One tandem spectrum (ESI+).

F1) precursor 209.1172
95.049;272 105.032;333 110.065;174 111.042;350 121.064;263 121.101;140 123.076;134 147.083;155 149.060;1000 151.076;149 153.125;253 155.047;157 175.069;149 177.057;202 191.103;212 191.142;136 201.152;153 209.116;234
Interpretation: Best ion formula, uncertain: C12H17O3+. Observed at 3.2 min.

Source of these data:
Organism or sample type: Homo sapiens
Mass spectrometer: maXis
Preparation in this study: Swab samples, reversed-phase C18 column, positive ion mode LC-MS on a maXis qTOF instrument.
Sample metadata: material: skin swab, foot; method: C18 column, positive mode, maXis
Dataset: Surferbiome Morocco
